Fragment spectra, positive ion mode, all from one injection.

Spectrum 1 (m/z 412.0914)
strong (>30%): 412.095 [C18H19N3NaO5S+ precursor] 368.101 [C17H19N3NaO3S+] 273.032
medium (5-30%): 334.119 274.026 229.059 206.022 162.047
weak (<5%): 409.129 392.101 351.089 291.042 283.086 275.037 228.049 207.033 [C7H11O5S+] 163.058 141.083
Likely cefprozil, CC=CC1=C(C(=O)O)N2C(=O)C(NC(=O)C(N)c3ccc(O)cc3)C2SC1 or a close isomer (C18H19N3O5S, [M+Na]+). This ion alone may not settle the call. tR 2.7 min.

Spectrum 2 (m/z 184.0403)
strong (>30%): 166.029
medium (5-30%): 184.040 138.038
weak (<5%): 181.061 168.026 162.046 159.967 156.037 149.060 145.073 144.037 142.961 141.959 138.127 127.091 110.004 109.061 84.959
Ion formula probably C8H10NO2S+. This scan alone may not settle the call. tR 2.7 min.

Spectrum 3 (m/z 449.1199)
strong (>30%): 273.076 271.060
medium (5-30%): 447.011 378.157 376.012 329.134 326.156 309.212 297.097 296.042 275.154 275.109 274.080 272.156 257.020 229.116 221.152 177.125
Tentative formulas, best first: C20H21N2O10+ 0.10. tR 2.8 min.

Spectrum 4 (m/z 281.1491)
strong (>30%): 281.152 [C14H21N2O4+ precursor] 239.138 [C12H19N2O3+] 176.105 [C11H14NO+] 148.109 134.092
medium (5-30%): 254.156 253.153 [C13H21N2O3+] 253.126 240.142 219.100 [C13H15O3+] 211.137 199.069 [C8H11N2O4+] 197.127 [C10H17N2O2+] 193.127 175.118 170.120 147.074 [C5H11N2O3+] 123.109
Ion formula C14H21N2O4+; adduct and structure open. This scan alone may not settle the call. tR 2.8 min.
Structure candidates for C14H20N2O4 [M+H]+, most likely first: 12% CC(=O)NC(CCCCn1c(C)ccc1C=O)C(=O)O (in silico) | 8% CC(=O)NC1C=CC(CCC(NC(C)=O)C(=O)O)C=C1 | 4% CC(=O)NC(CCCCn1cccc1C(C)=O)C(=O)O (in silico) | 76% not listed

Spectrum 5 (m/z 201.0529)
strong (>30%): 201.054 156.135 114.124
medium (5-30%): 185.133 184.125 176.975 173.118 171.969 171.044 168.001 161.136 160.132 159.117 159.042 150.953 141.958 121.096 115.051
Ion formula probably C12H9O3+. This scan alone may not settle the call. Much of the strong signal is not assigned to this ion. tR 3.1 min.

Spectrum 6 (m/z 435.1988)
strong (>30%): 435.198 [C21H32NaO8+ precursor] 259.168 199.020 [C6H8NaO6+]
medium (5-30%): 416.281 278.183 277.175 [C15H26NaO3+] 261.146 260.169 217.033 200.024
weak (<5%): 416.252 243.213 191.101 150.096 131.082 117.041 116.071 107.082
Ion formula probably C21H32NaO8+. tR 3.2 min.

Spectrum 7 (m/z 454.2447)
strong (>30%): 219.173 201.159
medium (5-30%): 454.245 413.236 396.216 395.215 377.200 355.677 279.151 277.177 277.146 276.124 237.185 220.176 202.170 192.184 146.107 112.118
Unassigned. tR 3.2 min.

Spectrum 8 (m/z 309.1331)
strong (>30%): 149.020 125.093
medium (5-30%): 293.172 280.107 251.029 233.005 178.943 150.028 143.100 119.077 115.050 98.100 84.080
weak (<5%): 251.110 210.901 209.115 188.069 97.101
Ion formula probably C16H21O6+. This ion alone may not settle the call. Much of the strong signal is not assigned to this ion. tR 3.5 min.

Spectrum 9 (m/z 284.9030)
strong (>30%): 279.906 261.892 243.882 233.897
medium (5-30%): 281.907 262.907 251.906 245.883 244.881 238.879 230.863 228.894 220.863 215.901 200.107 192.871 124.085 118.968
Likely inorganic or metal-containing ion. This scan alone may not settle the call. tR 6.7 min.

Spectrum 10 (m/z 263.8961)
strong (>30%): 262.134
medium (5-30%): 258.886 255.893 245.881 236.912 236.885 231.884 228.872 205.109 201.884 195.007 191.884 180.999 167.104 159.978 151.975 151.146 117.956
Losses from the precursor: HCN to 236.885. tR 7.3 min.

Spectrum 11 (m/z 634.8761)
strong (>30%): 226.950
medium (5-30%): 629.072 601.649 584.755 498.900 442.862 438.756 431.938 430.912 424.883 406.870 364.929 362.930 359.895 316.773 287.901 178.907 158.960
Likely inorganic or metal-containing ion. tR 7.5 min.

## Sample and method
Organism or sample type: Homo sapiens
Instrument: maXis
This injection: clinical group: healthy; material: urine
Project: DrugMetabolism
Tags: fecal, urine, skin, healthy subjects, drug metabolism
